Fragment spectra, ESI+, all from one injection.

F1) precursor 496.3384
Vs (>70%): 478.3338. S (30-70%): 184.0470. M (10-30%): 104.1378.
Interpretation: Ion formula C24H51NO7P+; adduct and structure open. May be an in-source fragment. tR 467 s.

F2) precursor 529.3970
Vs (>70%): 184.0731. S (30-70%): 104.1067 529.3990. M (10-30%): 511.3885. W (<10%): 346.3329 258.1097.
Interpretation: Neutral losses: H2O to 511.3885. By mass alone: 104.1067 C5H14NO+. Commonly read as 104.1067 (choline), though other structures fit. Formula candidates: C25H58N2O7P+ (score 0.25, explains 100%). tR 465 s.

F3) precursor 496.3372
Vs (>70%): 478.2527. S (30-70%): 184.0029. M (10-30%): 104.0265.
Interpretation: Best ion formula, uncertain: C24H51NO7P+. A better scan would help confirm this. Some main peaks are unassigned, so the spectrum may be mixed. tR 454 s.

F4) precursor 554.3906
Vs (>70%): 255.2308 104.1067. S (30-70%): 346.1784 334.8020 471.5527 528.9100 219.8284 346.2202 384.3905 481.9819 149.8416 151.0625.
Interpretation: Best ion formula, uncertain: C26H57N3O7P+. A better scan would help confirm this. tR 433 s.

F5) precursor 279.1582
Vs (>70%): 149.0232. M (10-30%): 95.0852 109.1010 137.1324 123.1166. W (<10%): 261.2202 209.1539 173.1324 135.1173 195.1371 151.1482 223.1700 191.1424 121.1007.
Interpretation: Likely formula C16H22O4 ([M+H]+, ion C16H23O4+). Likely class: Benzene and substituted derivatives. tR 440 s.
Possible structures for C16H22O4 [M+H]+ (probability): Dibutyl phthalate, CCCCOC(=O)c1ccccc1C(=O)OCCCC 30% | Diisobutyl phthalate, CC(C)COC(=O)c1ccccc1C(=O)OCC(C)C 7% | MEHP, CCCCC(CC)COC(=O)c1ccccc1C(=O)O 5% | none of these 58%
Peak assignments: 95.0852: C7H11+ | 109.1010: C8H13+ | 123.1166: C9H15+ | 135.1173: C10H15+ | 137.1324: C10H17+ | 149.0232: C8H5O3+ | 151.1482: C11H19+ | 173.1324: C13H17+ | 195.1371: C12H19O2+ | 209.1539: C13H21O2+

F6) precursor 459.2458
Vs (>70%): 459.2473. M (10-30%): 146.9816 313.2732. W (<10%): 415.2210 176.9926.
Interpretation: Tentatively C=COP(=O)(O)OCC(O)COC(=O)CCCCCCCCCCCCCCC or a related isomer (C21H41O7P, [M+Na]+). Likely class: Glycerophospholipids. tR 452 s.
Possible structures for C21H41O7P [M+Na]+ (probability): C=COP(=O)(O)OCC(O)COC(=O)CCCCCCCCCCCCCCC 25% | CCCCCCCCCCCCCCCC(=O)OCC(O)COP1(=O)OCCO1 (in silico) 10% | none of these 65%
Peak assignments: 146.9816: C2H5NaO4P+ | 313.2732: C19H37O3+ | 415.2210: C19H37NaO6P+ | 459.2473: precursor

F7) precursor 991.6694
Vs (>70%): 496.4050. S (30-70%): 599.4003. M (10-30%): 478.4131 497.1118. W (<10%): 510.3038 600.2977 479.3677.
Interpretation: Ion formula C48H101N2O14P2+; adduct and structure open. A better scan would help confirm this. tR 444 s.

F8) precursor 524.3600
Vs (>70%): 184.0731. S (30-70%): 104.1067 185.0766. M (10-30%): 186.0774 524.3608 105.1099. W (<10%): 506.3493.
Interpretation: Best ion formula, uncertain: C26H53NO7P+. Likely class: Glycerophospholipids. The selected precursor is its M+2 isotope peak. tR 460 s.

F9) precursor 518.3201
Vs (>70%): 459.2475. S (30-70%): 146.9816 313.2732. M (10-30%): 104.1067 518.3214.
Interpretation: Probably LPC 16:0, C24H50NO7P, as [M+Na]+. tR 439 s.
Peak assignments: 104.1067: C5H14NO+ | 146.9816: C2H5NaO4P+ | 313.2732: C19H37O3+ | 459.2475: C21H41NaO7P+ | 518.3214: precursor

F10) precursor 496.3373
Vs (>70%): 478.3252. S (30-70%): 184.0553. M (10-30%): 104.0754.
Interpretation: Ion formula C24H51NO7P+; adduct and structure open. Another ion of the same compound would help confirm this. tR 446 s.

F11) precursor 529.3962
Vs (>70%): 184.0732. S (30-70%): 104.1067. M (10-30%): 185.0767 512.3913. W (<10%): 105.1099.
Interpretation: By mass alone: 104.1067 C5H14NO+. Commonly read as 104.1067 (choline), though other structures fit. Formula candidates: C25H58N2O7P+ (score 0.28, explains 87%). tR 459 s.

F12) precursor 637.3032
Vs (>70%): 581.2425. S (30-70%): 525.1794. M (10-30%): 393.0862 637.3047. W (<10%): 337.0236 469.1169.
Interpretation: Best ion formula, uncertain: C33H51O8P2+. Another ion of the same compound would help confirm this. tR 471 s.
Peak assignments: 393.0862: C15H23O8P2+ | 525.1794: C25H35O8P2+ | 581.2425: C29H43O8P2+ | 637.3047: precursor

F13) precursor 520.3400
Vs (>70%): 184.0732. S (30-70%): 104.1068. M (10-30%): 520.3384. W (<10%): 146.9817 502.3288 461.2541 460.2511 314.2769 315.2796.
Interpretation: Tentatively the lipid LPC 18:2 (C26H50NO7P, [M+H]+). tR 437 s.
Peak assignments: 104.1068: C5H14NO+ | 184.0732: C5H15NO4P+ | 502.3288: C26H49NO6P+ | 520.3384: precursor

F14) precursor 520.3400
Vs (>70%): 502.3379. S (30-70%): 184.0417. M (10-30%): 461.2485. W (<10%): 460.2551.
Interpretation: Best ion formula, uncertain: C26H51NO7P+. A better scan would help confirm this. Some main peaks are unassigned, so the spectrum may be mixed. tR 437 s.

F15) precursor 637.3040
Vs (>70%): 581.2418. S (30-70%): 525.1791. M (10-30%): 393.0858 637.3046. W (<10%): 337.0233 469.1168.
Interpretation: Best ion formula, uncertain: C33H51O8P2+. Another ion of the same compound would help confirm this. tR 484 s.
Peak assignments: 337.0233: C11H15O8P2+ | 393.0858: C15H23O8P2+ | 525.1791: C25H35O8P2+ | 581.2418: C29H43O8P2+ | 637.3046: precursor

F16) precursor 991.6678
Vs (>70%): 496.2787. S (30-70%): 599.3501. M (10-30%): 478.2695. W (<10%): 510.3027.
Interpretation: Ion formula C48H101N2O14P2+; adduct and structure open. A better scan would help confirm this. tR 454 s.

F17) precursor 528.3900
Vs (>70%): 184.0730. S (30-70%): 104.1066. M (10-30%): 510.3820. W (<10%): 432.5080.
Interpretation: Neutral losses: H2O to 510.3820. By mass alone: 104.1066 C5H14NO+. Commonly read as 104.1066 (choline), though other structures fit. Formula candidates: C26H60NO5P2+ (score 0.16, explains 77%). tR 458 s.

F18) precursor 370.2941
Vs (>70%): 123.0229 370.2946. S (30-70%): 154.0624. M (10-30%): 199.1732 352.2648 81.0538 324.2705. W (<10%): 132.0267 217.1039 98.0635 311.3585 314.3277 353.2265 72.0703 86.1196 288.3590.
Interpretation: Best ion formula, uncertain: C21H40NO4+. A better scan would help confirm this. tR 436 s.

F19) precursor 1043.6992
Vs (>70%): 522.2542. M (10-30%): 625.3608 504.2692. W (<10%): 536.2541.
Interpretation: Ion formula C52H105N2O14P2+; adduct and structure open. A better scan would help confirm this. Some main peaks are unassigned, so the spectrum may be mixed. tR 463 s.

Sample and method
Sample origin: Homo sapiens
Instrument: LTQ Velos ETD
This injection: material: blood plasma; clinical group: undiagnosed disease network participant (proband or relative); method: LC-MS/MS lipidomics, positive mode
Title: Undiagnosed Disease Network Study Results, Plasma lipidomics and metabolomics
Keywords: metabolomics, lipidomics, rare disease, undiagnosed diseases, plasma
